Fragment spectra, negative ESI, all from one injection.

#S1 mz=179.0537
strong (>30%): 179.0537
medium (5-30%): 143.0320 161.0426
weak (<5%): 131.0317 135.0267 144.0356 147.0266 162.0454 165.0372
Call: Mass differences fit H2O to 161.0426, 2 H2O to 143.0320.

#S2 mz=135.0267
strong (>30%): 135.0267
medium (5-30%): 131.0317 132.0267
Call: Likely salt cluster ion: C2H8O5Na-. A better scan would help confirm this.

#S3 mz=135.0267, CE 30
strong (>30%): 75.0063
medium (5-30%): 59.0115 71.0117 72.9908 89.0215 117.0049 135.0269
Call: Likely salt cluster ion: C2H8O5Na-.

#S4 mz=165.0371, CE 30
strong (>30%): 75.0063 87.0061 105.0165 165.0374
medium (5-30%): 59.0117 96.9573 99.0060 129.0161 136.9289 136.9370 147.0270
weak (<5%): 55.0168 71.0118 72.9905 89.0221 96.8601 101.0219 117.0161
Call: Mass differences fit 2 H2O to 129.0161, C2H4O2 to 105.0165.

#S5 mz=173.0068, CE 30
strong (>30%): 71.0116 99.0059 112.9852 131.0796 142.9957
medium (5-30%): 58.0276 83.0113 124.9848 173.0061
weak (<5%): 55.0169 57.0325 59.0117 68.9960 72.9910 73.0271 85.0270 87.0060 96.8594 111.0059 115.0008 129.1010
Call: Mass differences fit CH2O to 142.9957, C2H4O2 to 112.9852, C2H2O3 to 99.0059.

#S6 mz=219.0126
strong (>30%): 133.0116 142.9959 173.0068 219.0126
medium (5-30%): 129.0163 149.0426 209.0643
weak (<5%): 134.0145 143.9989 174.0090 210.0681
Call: Mass differences fit CH2O2 to 173.0068, C3H2O3 to 133.0116.

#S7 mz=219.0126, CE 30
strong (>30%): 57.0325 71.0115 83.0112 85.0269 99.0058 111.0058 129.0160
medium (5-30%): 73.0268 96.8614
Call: Ion formula probably C7H7O8-. The call may need more than this one scan. Much of the strong signal is not assigned to this ion.

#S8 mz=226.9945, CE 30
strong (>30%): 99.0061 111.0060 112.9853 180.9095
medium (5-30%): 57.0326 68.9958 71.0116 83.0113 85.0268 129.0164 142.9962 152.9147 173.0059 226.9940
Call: Ion formula probably C5H8O8P-. The call may need more than this one scan. Much of the strong signal is not assigned to this ion.
